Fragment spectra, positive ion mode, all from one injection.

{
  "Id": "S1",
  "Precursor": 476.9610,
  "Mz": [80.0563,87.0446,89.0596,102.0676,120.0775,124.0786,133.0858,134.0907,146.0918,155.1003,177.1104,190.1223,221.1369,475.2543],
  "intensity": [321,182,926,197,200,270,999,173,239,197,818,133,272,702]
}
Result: Small ions: 146.0918 C5H12N3O2+, 89.0596 C4H9O2+, 87.0446 C4H7O2+. Elutes at 3.9 min.

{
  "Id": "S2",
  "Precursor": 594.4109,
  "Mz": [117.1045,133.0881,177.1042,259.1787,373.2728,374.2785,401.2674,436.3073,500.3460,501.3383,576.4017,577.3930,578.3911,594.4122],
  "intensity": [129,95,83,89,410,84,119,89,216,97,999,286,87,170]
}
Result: Mass differences fit H2O to 576.4017. Tentative formulas, best first: C32H56N3O7+ 0.48. Elutes at 4.6 min.

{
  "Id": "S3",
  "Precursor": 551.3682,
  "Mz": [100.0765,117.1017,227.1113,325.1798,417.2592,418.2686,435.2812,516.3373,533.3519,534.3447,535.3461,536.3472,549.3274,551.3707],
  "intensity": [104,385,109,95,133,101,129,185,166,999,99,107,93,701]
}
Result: Ion formula probably C30H51N2O7+. This scan alone may not settle the call. Confidence 0.74. Elutes at 5.0 min.
Assigned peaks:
  100.0765: C5H10NO+
  117.1017: C5H13N2O+
  227.1113: C8H19O7+
  417.2592: C20H37N2O7+
  534.3447: C30H48NO7+ loss of NH3
  551.3707: precursor

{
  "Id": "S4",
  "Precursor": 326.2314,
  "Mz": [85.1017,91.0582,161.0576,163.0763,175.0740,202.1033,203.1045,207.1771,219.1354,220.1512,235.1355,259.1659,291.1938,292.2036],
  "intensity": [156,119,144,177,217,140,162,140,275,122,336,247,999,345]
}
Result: Mass differences fit H2O + NH3 to 291.1938. Small ions: 85.1017 C6H13+. Elutes at 5.5 min.

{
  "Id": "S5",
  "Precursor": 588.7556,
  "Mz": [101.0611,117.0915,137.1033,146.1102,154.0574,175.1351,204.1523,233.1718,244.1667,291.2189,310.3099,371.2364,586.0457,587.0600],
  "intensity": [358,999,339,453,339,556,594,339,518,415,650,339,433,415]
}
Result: Small ions: 117.0915 C6H13O2+. Elutes at 9.1 min.

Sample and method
Organism: Homo sapiens
Acquired on: maXis impact HD
Sample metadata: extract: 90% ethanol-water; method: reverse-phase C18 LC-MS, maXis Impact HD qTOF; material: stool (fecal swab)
Project: American Gut Phase 1 - Metabolomics
